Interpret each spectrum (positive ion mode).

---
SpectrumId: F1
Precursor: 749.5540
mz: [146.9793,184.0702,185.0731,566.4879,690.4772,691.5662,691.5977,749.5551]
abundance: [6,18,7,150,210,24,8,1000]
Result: Ion formula C41H79N2NaO6P+; adduct and structure open. tR 5.7 min.

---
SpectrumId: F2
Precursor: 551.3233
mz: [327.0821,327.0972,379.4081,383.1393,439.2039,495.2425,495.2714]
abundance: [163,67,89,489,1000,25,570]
ann: [null,null,null,"C22H24O4P+","C26H32O4P+",null,null]
Result: Best ion formula, uncertain: C34H48O4P+. A better scan would help confirm this. Estimated probability 0.73. tR 5.7 min.
Candidates for C34H47O4P [M+H]+, with the chance of each: bis(2,4-ditert-butylphenyl) phenyl phosphate, CC(C)(C)c1ccc(OP(=O)(Oc2ccccc2)Oc2ccc(C(C)(C)C)cc2C(C)(C)C)c(C(C)(C)C)c1, p=0.34 | other, p=0.66

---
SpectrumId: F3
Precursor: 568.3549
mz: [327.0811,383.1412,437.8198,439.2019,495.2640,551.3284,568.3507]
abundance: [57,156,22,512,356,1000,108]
ann: [null,"C22H24O4P+",null,"C26H32O4P+","C30H40O4P+","C34H48O4P+","C34H51NO4P+ precursor"]
Result: Likely formula C34H47O4P ([M+NH4]+, ion C34H51NO4P+). Estimated probability 0.90. tR 5.7 min.
Candidates for C34H47O4P [M+NH4]+, with the chance of each: bis(2,4-ditert-butylphenyl) phenyl phosphate, CC(C)(C)c1ccc(OP(=O)(Oc2ccccc2)Oc2ccc(C(C)(C)C)cc2C(C)(C)C)c(C(C)(C)C)c1, p=0.22 | CC(C)(C)c1ccc(OP(=O)(Oc2ccc(C(C)(C)C)cc2)Oc2ccc(C(C)(C)C)cc2C(C)(C)C)cc1 (in silico), p=0.12 | other, p=0.66

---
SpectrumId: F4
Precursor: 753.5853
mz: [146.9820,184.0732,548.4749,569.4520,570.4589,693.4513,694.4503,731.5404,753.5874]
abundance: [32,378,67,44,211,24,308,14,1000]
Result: Best ion formula, uncertain: C43H82N2O6P+. A better scan would help confirm this. tR 5.9 min.

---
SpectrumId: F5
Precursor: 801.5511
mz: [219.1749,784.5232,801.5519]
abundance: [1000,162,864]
ann: ["C15H23O+","C48H70N3O6+","C48H73N4O6+ precursor"]
Result: [M+NH4]+ of C48H69N3O6; best candidate, uncertain: Irganox 3114, CC(C)(C)c1cc(Cn2c(=O)n(Cc3cc(C(C)(C)C)c(O)c(C(C)(C)C)c3)c(=O)n(Cc3cc(C(C)(C)C)c(O)c(C(C)(C)C)c3)c2=O)cc(C(C)(C)C)c1O. Estimated probability 0.65. tR 5.9 min.
Candidates for C48H69N3O6 [M+NH4]+, with the chance of each: Irganox 3114, CC(C)(C)c1cc(Cn2c(=O)n(Cc3cc(C(C)(C)C)c(O)c(C(C)(C)C)c3)c(=O)n(Cc3cc(C(C)(C)C)c(O)c(C(C)(C)C)c3)c2=O)cc(C(C)(C)C)c1O, p=0.65 | other, p=0.35

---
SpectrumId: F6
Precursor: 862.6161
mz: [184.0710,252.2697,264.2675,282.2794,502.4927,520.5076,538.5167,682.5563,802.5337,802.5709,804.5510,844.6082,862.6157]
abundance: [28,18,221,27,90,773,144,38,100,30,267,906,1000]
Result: Losses from the precursor: H2O to 844.6082, C12H20O10 to 538.5167. No confident formula. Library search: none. tR 6.0 min.

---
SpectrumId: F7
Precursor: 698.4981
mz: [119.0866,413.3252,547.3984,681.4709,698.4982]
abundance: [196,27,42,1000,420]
ann: ["C9H11+",null,"C33H55O6+","C42H65O7+","C42H68NO7+ precursor"]
Result: Best ion formula, uncertain: C42H68NO7+. Estimated probability 0.58. tR 6.2 min.
Candidates for C42H64O7 [M+NH4]+, with the chance of each: CCCCCCCCCCCCCCCCCC(=O)OCC(O)C1OC(c2ccc(C)c(C)c2)OC2COC(c3ccc(C)c(C)c3)OC21, p=0.14 | other, p=0.86

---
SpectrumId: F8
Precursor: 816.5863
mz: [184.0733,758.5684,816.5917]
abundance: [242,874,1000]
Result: Ion formula C48H83NO7P+; adduct and structure open. A better scan would help confirm this. tR 6.7 min.

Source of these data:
Source: Homo sapiens
Time: baseline
Clinical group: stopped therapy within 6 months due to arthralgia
Method: positive mode
Material: serum
Treatment: before aromatase inhibitor therapy
Dataset: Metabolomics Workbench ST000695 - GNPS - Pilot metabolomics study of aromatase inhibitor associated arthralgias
